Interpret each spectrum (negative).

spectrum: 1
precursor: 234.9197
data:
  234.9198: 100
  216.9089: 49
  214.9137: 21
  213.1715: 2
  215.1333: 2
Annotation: Reads as inorganic or metal-containing ion. This scan alone may not settle the call. Eluted at 4.7 min. Energy setting: 30.

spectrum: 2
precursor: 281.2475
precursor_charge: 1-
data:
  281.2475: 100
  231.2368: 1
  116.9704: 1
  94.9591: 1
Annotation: Ion formula probably C18H33O2-. Eluted at 4.8 min. Energy setting: 30.

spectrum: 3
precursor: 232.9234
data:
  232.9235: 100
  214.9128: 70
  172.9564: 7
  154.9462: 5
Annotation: Reads as inorganic or metal-containing ion. Eluted at 4.8 min. Energy setting: 30.

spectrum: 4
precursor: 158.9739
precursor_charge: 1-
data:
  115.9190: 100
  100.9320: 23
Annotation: Reads as inorganic or metal-containing ion. Eluted at 4.8 min. Energy setting: 30.

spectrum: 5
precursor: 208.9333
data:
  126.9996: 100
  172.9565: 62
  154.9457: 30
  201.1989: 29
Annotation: Ion formula probably C7H4Cl3O-. This scan alone may not settle the call. Much of the strong signal is not assigned to this ion. Eluted at 4.8 min. Energy setting: 30.

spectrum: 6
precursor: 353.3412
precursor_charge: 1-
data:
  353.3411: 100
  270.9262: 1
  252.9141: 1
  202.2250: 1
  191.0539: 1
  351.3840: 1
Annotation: Ion formula probably C23H45O2-. Eluted at 4.8 min. Energy setting: 30.

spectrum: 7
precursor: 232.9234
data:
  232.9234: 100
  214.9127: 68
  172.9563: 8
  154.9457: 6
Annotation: Reads as inorganic or metal-containing ion. Eluted at 4.8 min. Energy setting: 30.

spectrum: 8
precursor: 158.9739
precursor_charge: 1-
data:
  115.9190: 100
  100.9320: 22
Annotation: Reads as inorganic or metal-containing ion. Eluted at 4.8 min. Energy setting: 30.

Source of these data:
Source: Homo sapiens
Mass spectrometer: Thermo Q Exactive Plus Orbitrap
Preparation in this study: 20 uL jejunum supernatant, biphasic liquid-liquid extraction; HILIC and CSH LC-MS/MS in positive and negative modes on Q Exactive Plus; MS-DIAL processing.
Sample: time: time point 16; material: jejunum lumen supernatant; method: CSH, negative mode; factor: Time point 16
Dataset: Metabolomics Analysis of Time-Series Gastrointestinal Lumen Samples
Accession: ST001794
